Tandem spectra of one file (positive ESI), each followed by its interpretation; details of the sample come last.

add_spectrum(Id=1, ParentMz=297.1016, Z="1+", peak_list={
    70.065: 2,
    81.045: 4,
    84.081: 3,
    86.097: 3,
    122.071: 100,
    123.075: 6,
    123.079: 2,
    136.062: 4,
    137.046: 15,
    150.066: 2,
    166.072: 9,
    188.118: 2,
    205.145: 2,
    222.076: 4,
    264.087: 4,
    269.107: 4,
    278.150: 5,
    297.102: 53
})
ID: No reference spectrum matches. Formula candidates: C12H17N4O3S+ (score 0.42, explains 65%). Fragments with one fitting formula: 137.046 C5H5N4O+, 122.071 C6H8N3+. RT 0.4 min.

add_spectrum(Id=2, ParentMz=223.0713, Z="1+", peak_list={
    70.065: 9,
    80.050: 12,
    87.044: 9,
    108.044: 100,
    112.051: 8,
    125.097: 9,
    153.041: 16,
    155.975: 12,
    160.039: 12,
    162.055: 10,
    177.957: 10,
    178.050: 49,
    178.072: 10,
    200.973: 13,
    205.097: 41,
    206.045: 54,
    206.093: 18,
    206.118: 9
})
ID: Ion formula probably C10H11N2O4+. The call may need more than this one scan. RT 0.5 min.
Peak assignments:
206.045 C10H8NO4+ loss of NH3
178.050 C9H8NO3+ loss of CH3NO
162.055 C9H8NO2+ loss of CH3NO2
160.039 C9H6NO2+ loss of CH5NO2
108.044 C6H6NO+ loss of C4H5NO3
87.044 C4H7O2+ loss of C6H4N2O2
80.050 C5H6N+ loss of C5H5NO4
70.065 C4H8N+ loss of C6H3NO4

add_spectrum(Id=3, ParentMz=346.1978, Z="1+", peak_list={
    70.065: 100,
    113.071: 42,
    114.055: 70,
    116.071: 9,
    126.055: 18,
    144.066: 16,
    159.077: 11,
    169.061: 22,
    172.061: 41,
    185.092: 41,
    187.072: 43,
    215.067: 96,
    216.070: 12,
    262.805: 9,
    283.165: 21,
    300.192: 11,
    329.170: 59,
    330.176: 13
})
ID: Likely formula C15H27N3O6 ([M+H]+, ion C15H28N3O6+). RT 1.9 min.
Peak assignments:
329.170 C15H25N2O6+ loss of NH3
300.192 C14H26N3O4+ loss of CH2O2
283.165 C14H23N2O4+ loss of CH5NO2
215.067 C8H11N2O5+ loss of C7H17NO
187.072 C7H11N2O4+ loss of C8H17NO2
185.092 C8H13N2O3+ loss of C7H15NO3
172.061 C7H10NO4+ loss of C8H18N2O2
169.061 C7H9N2O3+ loss of C8H19NO3
159.077 C6H11N2O3+ loss of C9H17NO3
144.066 C6H10NO3+
126.055 C6H8NO2+
116.071 C5H10NO2+
114.055 C5H8NO2+
113.071 C5H9N2O+
70.065 C4H8N+

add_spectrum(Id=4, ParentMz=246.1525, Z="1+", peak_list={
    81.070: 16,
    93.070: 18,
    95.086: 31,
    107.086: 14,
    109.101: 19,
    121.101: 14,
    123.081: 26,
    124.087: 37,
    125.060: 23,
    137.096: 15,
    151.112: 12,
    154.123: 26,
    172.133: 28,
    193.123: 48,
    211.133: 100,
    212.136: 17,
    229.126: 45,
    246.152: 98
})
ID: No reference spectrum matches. No confident formula. Mass differences fit NH3 to 229.126. Fragments with one fitting formula: 172.133 C9H18NO2+, 154.123 C9H16NO+, 109.101 C8H13+, 95.086 C7H11+, 81.070 C6H9+. RT 2.7 min.

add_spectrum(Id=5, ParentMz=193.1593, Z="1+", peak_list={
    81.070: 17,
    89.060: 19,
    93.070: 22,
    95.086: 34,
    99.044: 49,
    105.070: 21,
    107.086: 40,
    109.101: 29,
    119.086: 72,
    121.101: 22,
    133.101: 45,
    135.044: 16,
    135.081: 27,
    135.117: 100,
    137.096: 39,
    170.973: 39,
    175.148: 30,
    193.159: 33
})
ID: Likely formula C13H20O ([M+H]+, ion C13H21O+). RT 3.0 min.
Ranked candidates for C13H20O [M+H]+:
Ionone, CC(=O)C=CC1C(C)=CCCC1(C)C 9%
1-(3-methyl-6-prop-1-en-2-ylcyclohex-2-en-1-yl)propan-2-one, C=C(C)C1CCC(C)=CC1CC(C)=O 5%
pseudoionone, CC(=O)C=CC=C(C)CCC=C(C)C 4%
something else 82%
Peak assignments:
193.159 C13H21O+ (precursor)
175.148 C13H19+ loss of H2O
137.096 C9H13O+ loss of C4H8
135.117 C10H15+ loss of C3H6O
135.081 C9H11O+ loss of C4H10
133.101 C10H13+ loss of C3H8O
121.101 C9H13+ loss of C4H8O
119.086 C9H11+ loss of C4H10O
109.101 C8H13+ loss of C5H8O
107.086 C8H11+ loss of C5H10O
105.070 C8H9+ loss of C5H12O
95.086 C7H11+ loss of C6H10O
93.070 C7H9+ loss of C6H12O
81.070 C6H9+ loss of C7H12O

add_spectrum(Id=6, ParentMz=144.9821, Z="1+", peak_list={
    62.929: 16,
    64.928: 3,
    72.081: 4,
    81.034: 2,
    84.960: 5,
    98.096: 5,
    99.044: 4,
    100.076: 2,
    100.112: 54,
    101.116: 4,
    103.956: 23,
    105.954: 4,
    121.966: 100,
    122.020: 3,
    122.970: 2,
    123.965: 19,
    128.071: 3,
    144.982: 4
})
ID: Reads as inorganic or metal-containing ion. This scan alone may not settle the call. RT 5.6 min.

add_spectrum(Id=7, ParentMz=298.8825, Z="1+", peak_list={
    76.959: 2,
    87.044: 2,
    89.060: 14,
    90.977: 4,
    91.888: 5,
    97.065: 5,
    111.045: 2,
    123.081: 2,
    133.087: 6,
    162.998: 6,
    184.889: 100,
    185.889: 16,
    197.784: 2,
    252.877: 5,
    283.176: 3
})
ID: Reads as inorganic or metal-containing ion. RT 7.1 min.
